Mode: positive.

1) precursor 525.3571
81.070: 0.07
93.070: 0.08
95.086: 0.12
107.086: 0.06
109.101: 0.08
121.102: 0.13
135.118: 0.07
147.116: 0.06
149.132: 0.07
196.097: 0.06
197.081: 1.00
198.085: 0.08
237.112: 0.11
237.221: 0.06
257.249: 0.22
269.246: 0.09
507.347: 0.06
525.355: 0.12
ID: Ion formula probably C33H49O5+. Another ion of the same compound would help confirm this. Eluted at 1093 s.
Fragment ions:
- 81.070 C6H9+
- 93.070 C7H9+
- 95.086 C7H11+
- 107.086 C8H11+
- 109.101 C8H13+
- 121.102 C9H13+
- 147.116 C11H15+
- 149.132 C11H17+
- 197.081 C10H13O4+
- 237.112 C13H17O4+
- 237.221 C16H29O+
- 507.347 C33H47O4+ (loss of H2O)
- 525.355 C33H49O5+ (precursor)

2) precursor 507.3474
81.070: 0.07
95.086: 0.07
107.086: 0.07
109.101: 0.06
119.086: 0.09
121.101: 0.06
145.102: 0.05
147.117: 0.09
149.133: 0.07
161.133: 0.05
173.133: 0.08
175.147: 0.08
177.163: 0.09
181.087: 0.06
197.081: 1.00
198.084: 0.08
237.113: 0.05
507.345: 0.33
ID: By mass alone: 173.133 C13H17+, 147.117 C11H15+, 145.102 C11H13+, 121.101 C9H13+, 119.086 C9H11+, 109.101 C8H13+, 107.086 C8H11+, 81.070 C6H9+. Eluted at 1094 s.

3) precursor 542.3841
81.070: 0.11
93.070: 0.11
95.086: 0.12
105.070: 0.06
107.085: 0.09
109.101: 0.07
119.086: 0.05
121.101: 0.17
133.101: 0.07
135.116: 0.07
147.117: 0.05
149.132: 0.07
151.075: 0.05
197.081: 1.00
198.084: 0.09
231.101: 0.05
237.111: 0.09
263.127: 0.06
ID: Likely formula C33H48O5 ([M+NH4]+, ion C33H52NO5+). Eluted at 1097 s.
Fragment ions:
- 81.070 C6H9+
- 93.070 C7H9+
- 95.086 C7H11+
- 105.070 C8H9+
- 107.085 C8H11+
- 109.101 C8H13+
- 119.086 C9H11+
- 121.101 C9H13+
- 133.101 C10H13+
- 135.116 C10H15+
- 147.117 C11H15+
- 149.132 C11H17+
- 151.075 C9H11O2+
- 197.081 C10H13O4+
- 231.101 C14H15O3+
- 237.111 C13H17O4+
- 263.127 C15H19O4+

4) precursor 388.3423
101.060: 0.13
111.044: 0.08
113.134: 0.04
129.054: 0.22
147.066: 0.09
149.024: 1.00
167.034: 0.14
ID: Ion formula C22H46NO4+; adduct and structure open. Eluted at 1127 s.

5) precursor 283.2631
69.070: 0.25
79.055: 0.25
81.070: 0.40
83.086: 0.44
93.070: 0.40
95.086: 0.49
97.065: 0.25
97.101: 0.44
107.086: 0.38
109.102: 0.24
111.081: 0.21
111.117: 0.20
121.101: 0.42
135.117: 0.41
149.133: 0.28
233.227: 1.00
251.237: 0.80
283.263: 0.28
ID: Ion formula C18H35O2+; adduct and structure open. Likely class: Fatty Acyls. Eluted at 1127 s.
Fragment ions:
- 69.070 C5H9+
- 79.055 C6H7+
- 81.070 C6H9+
- 83.086 C6H11+
- 93.070 C7H9+
- 95.086 C7H11+
- 97.065 C6H9O+
- 97.101 C7H13+
- 107.086 C8H11+
- 109.102 C8H13+
- 111.081 C7H11O+
- 111.117 C8H15+
- 121.101 C9H13+
- 135.117 C10H15+
- 149.133 C11H17+
- 233.227 C17H29+ (loss of CH6O2)
- 251.237 C17H31O+ (loss of CH4O)
- 283.263 C18H35O2+ (precursor)

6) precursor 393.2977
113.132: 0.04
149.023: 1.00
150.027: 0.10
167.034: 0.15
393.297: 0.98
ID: Likely formula C22H42O4 ([M+Na]+, ion C22H42NaO4+). Eluted at 1128 s.

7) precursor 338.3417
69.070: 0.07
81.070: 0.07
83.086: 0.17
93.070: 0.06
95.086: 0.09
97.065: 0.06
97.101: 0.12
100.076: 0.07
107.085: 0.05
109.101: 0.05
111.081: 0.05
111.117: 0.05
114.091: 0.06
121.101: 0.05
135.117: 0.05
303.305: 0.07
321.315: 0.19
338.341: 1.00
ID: Likely formula C22H43NO ([M+H]+, ion C22H44NO+). Likely class: Fatty Acyls. Eluted at 1146 s.
Fragment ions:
- 69.070 C5H9+
- 81.070 C6H9+
- 83.086 C6H11+
- 93.070 C7H9+
- 95.086 C7H11+
- 97.065 C6H9O+
- 97.101 C7H13+
- 100.076 C5H10NO+
- 107.085 C8H11+
- 109.101 C8H13+
- 111.081 C7H11O+
- 111.117 C8H15+
- 114.091 C6H12NO+
- 121.101 C9H13+
- 135.117 C10H15+
- 303.305 C22H39+ (loss of H2O + NH3)
- 321.315 C22H41O+ (loss of NH3)
- 338.341 C22H44NO+ (precursor)

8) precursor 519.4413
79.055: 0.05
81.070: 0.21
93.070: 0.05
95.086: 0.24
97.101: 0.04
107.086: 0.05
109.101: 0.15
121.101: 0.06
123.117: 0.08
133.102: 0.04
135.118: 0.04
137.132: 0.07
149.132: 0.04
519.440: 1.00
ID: Ion formula probably C33H59O4+. Eluted at 1148 s.
Fragment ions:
- 79.055 C6H7+
- 81.070 C6H9+
- 93.070 C7H9+
- 95.086 C7H11+
- 97.101 C7H13+
- 107.086 C8H11+
- 109.101 C8H13+
- 121.101 C9H13+
- 123.117 C9H15+
- 133.102 C10H13+
- 135.118 C10H15+
- 137.132 C10H17+
- 149.132 C11H17+
- 519.440 C33H59O4+ (precursor)

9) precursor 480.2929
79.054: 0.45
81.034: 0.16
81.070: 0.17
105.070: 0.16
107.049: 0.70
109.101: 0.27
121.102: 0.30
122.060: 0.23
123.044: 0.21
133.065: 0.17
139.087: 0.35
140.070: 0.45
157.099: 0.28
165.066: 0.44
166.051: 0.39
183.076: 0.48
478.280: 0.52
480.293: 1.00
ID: By mass alone: 140.070 C7H10NO2+, 139.087 C7H11N2O+, 123.044 C7H7O2+, 122.060 C7H8NO+, 109.101 C8H13+, 107.049 C7H7O+, 105.070 C8H9+, 81.070 C6H9+, 81.034 C5H5O+, 79.054 C6H7+. Eluted at 1149 s.

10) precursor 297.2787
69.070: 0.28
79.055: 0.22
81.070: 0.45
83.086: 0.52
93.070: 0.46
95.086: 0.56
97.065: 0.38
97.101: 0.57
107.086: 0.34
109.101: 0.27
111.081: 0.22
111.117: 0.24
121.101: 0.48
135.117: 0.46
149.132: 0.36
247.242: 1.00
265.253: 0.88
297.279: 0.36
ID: Likely formula C19H36O2 ([M+H]+, ion C19H37O2+). Eluted at 1156 s.
Fragment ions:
- 69.070 C5H9+
- 79.055 C6H7+
- 81.070 C6H9+
- 83.086 C6H11+
- 93.070 C7H9+
- 95.086 C7H11+
- 97.065 C6H9O+
- 97.101 C7H13+
- 107.086 C8H11+
- 109.101 C8H13+
- 111.081 C7H11O+
- 111.117 C8H15+
- 121.101 C9H13+
- 135.117 C10H15+
- 149.132 C11H17+
- 247.242 C18H31+ (loss of CH6O2)
- 265.253 C18H33O+ (loss of CH4O)
- 297.279 C19H37O2+ (precursor)

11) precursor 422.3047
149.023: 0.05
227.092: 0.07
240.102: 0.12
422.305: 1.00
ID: Ion formula probably C28H40NO2+. Eluted at 1197 s.

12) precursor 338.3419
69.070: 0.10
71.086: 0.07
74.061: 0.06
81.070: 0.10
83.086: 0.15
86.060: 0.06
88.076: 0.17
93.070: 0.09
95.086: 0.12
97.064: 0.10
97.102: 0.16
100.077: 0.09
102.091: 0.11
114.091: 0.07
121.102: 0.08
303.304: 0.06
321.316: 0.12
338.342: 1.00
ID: Tentatively the lipid FA 22:1 amide (C22H43NO, [M+H]+). Eluted at 1206 s.
Fragment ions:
- 69.070 C5H9+
- 71.086 C5H11+
- 74.061 C3H8NO+
- 81.070 C6H9+
- 83.086 C6H11+
- 86.060 C4H8NO+
- 88.076 C4H10NO+
- 93.070 C7H9+
- 95.086 C7H11+
- 97.064 C6H9O+
- 97.102 C7H13+
- 102.091 C5H12NO+
- 114.091 C6H12NO+
- 121.102 C9H13+
- 303.304 C22H39+ (loss of H2O + NH3)
- 321.316 C22H41O+ (loss of NH3)
- 338.342 C22H44NO+ (precursor)

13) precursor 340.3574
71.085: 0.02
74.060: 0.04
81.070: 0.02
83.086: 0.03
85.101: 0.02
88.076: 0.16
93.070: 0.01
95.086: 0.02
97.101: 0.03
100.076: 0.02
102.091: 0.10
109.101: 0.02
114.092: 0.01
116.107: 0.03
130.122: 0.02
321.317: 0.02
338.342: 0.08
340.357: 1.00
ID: Likely Docosanamide, CCCCCCCCCCCCCCCCCCCCCC(N)=O or a close isomer (C22H45NO, [M+H]+). Eluted at 1210 s.
Candidates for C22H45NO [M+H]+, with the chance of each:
- Docosanamide, CCCCCCCCCCCCCCCCCCCCCC(N)=O 0.70
- other 0.30
Fragment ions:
- 71.085 C5H11+
- 74.060 C3H8NO+
- 81.070 C6H9+
- 83.086 C6H11+
- 85.101 C6H13+
- 88.076 C4H10NO+
- 93.070 C7H9+
- 95.086 C7H11+
- 97.101 C7H13+
- 100.076 C5H10NO+
- 102.091 C5H12NO+
- 109.101 C8H13+
- 114.092 C6H12NO+
- 116.107 C6H14NO+
- 130.122 C7H16NO+
- 340.357 C22H46NO+ (precursor)

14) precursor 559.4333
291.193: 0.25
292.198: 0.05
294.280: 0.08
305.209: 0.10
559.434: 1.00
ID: Ion formula probably C33H60NaO5+. Eluted at 1214 s.
Fragment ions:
- 291.193 C16H28NaO3+
- 305.209 C17H30NaO3+
- 559.434 C33H60NaO5+ (precursor)

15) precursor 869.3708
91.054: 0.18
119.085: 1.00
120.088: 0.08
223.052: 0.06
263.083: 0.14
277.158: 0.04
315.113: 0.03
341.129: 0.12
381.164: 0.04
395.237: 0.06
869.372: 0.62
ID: Ion formula probably C53H59O7P2+. Eluted at 1219 s.
Fragment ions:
- 91.054 C7H7+
- 119.085 C9H11+
- 223.052 C11H12O3P+
- 263.083 C14H16O3P+
- 277.158 C20H21O+
- 341.129 C20H22O3P+
- 395.237 C29H31O+
- 869.372 C53H59O7P2+ (precursor)

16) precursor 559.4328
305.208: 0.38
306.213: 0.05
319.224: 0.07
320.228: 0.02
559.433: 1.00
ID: Likely formula C33H60O5 ([M+Na]+, ion C33H60NaO5+). Likely class: Glycerolipids. Eluted at 1256 s.
Fragment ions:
- 305.208 C17H30NaO3+
- 319.224 C18H32NaO3+
- 559.433 C33H60NaO5+ (precursor)

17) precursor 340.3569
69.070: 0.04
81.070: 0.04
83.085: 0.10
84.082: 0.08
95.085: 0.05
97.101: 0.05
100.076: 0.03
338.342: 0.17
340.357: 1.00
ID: Ion formula probably C22H46NO+. Eluted at 1267 s.
Fragment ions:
- 69.070 C5H9+
- 81.070 C6H9+
- 83.085 C6H11+
- 95.085 C7H11+
- 97.101 C7H13+
- 100.076 C5H10NO+
- 340.357 C22H46NO+ (precursor)

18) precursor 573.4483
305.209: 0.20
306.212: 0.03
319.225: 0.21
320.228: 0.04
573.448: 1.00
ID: Ion formula probably C34H62NaO5+. Eluted at 1281 s.
Fragment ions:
- 305.209 C17H30NaO3+
- 319.225 C18H32NaO3+
- 573.448 C34H62NaO5+ (precursor)

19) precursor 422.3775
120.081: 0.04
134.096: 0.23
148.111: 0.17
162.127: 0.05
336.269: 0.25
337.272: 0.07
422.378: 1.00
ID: Likely formula C30H47N ([M+H]+, ion C30H48N+). Eluted at 1289 s.
Fragment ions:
- 120.081 C8H10N+
- 134.096 C9H12N+
- 148.111 C10H14N+
- 162.127 C11H16N+
- 336.269 C24H34N+ (loss of C6H14)
- 422.378 C30H48N+ (precursor)

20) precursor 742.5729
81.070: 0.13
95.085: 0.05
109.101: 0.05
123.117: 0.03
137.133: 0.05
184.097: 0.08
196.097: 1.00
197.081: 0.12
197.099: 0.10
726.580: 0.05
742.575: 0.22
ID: By mass alone: 109.101 C8H13+, 95.085 C7H11+, 81.070 C6H9+. Eluted at 1311 s.

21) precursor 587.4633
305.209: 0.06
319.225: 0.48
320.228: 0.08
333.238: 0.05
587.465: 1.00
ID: Likely formula C35H64O5 ([M+Na]+, ion C35H64NaO5+). Eluted at 1311 s.
Fragment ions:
- 305.209 C17H30NaO3+
- 319.225 C18H32NaO3+
- 587.465 C35H64NaO5+ (precursor)

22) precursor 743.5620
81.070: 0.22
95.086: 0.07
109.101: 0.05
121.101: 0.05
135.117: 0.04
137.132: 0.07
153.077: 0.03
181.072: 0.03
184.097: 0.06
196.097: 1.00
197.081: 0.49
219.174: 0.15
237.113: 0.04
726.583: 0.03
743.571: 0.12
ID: By mass alone: 137.132 C10H17+, 95.086 C7H11+, 81.070 C6H9+. Eluted at 1331 s.

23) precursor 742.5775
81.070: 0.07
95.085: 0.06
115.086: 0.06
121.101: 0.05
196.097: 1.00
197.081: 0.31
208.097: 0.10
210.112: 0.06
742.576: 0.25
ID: By mass alone: 121.101 C9H13+, 115.086 C5H11N2O+, 95.085 C7H11+, 81.070 C6H9+. Eluted at 1369 s.

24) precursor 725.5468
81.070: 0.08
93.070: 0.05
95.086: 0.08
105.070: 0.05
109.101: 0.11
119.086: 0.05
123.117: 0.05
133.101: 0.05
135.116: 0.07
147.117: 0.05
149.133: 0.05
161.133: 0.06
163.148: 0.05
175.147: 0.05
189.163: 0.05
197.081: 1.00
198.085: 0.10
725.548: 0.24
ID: By mass alone: 161.133 C12H17+, 123.117 C9H15+, 109.101 C8H13+, 105.070 C8H9+, 95.086 C7H11+, 81.070 C6H9+. Eluted at 1376 s.

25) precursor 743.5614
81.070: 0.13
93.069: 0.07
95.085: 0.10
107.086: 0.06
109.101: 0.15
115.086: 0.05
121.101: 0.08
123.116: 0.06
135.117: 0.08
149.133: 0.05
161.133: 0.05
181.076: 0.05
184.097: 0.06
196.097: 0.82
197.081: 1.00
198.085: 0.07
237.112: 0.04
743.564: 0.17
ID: By mass alone: 135.117 C10H15+, 123.116 C9H15+, 121.101 C9H13+, 109.101 C8H13+, 107.086 C8H11+, 95.085 C7H11+, 93.069 C7H9+, 81.070 C6H9+. Eluted at 1380 s.

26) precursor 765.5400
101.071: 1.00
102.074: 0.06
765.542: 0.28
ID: Ion formula probably C49H74NaO5+. Another ion of the same compound would help confirm this. Some main peaks are unassigned, so the spectrum may be mixed. Eluted at 1396 s.

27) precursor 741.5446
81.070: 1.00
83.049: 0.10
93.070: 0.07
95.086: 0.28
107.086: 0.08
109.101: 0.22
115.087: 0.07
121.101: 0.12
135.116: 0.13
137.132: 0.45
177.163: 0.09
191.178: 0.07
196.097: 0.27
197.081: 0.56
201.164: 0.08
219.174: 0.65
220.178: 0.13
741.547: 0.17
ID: By mass alone: 137.132 C10H17+, 135.116 C10H15+, 121.101 C9H13+, 115.087 C5H11N2O+, 109.101 C8H13+, 107.086 C8H11+, 95.086 C7H11+, 93.070 C7H9+, 83.049 C5H7O+, 81.070 C6H9+. Eluted at 1411 s.

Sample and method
Organism: Pseudoalteromonas
MS platform: impact II
This injection: extract: dried (lyophilized) material; material: bacterial culture from coral isolate
